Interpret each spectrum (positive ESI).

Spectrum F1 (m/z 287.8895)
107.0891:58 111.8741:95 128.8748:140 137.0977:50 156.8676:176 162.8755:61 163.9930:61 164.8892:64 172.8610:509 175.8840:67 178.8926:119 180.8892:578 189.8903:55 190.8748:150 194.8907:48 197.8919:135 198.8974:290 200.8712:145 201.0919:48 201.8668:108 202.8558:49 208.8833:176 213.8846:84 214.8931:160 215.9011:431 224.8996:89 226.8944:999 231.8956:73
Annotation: Likely inorganic or metal-containing ion. (p = 0.80). Retention 803 s.

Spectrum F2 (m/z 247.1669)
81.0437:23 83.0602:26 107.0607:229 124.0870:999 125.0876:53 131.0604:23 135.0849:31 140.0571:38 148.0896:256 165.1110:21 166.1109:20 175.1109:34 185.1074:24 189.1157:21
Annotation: Ion formula probably C12H19N6+. (p = 0.74). Retention 795 s.

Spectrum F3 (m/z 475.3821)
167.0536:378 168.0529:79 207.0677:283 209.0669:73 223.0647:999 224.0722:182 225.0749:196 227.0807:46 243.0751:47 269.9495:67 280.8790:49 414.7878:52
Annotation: Likely siloxane background ion. (p = 0.95). Retention 837 s.

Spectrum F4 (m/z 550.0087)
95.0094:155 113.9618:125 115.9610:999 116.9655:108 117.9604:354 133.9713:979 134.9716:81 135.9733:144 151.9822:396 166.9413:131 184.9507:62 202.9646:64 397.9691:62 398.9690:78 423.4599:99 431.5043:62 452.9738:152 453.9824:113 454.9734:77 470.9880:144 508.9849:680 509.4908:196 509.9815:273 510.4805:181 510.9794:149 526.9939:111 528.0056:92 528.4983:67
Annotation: Likely inorganic or metal-containing ion. (p = 0.80). Retention 802 s.

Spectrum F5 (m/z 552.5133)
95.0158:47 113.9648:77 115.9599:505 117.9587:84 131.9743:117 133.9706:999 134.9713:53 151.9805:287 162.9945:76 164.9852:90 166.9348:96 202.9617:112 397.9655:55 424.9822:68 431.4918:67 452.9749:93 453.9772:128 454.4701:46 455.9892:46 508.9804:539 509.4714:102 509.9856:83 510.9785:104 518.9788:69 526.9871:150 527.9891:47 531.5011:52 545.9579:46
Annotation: Likely inorganic or metal-containing ion. (p = 0.80). Retention 822 s.

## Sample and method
Mass spectrometer: maXis
Preparation in this study: Synthetic standards diluted 1 in 50 and analysed by LC-MS/MS on a Bruker maXis instrument.
Method: Bruker maXis, 1 in 50 dilution
Material: cholic acid conjugated with tyrosine
Run type: standard
Data set: Amino Acid Conjugate Bile Acids
